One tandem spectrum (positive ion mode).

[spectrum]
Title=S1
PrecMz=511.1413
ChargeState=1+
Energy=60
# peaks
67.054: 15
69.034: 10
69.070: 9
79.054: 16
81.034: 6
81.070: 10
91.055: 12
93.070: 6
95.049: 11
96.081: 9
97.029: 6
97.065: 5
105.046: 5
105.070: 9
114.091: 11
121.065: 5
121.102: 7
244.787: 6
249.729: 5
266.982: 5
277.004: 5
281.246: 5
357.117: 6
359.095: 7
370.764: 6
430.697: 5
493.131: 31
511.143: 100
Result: Best ion formula, uncertain: C21H28NaO13+. Confidence 0.55. It comes off at 386 s.
Peak assignments: 67.054 C5H7+ | 69.034 C4H5O+ | 69.070 C5H9+ | 79.054 C6H7+ | 81.034 C5H5O+ | 81.070 C6H9+ | 91.055 C7H7+ | 93.070 C7H9+ | 95.049 C6H7O+ | 97.029 C5H5O2+ | 97.065 C6H9O+ | 105.070 C8H9+ | 121.065 C8H9O+ | 121.102 C9H13+ | 277.004 C5H9O13+ | 357.117 C16H21O9+ (loss of C5H7NaO4) | 359.095 C13H20NaO10+ (loss of C8H8O3) | 493.131 C21H26NaO12+ (loss of H2O) | 511.143 C21H28NaO13+ precursor

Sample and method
Sample origin: Quercus ilex
Mass spectrometer: Thermo Q Exactive Orbitrap
Time: day 12
Material: leaf
Treatment: control (watered, not inoculated)
Method: positive mode
Sample: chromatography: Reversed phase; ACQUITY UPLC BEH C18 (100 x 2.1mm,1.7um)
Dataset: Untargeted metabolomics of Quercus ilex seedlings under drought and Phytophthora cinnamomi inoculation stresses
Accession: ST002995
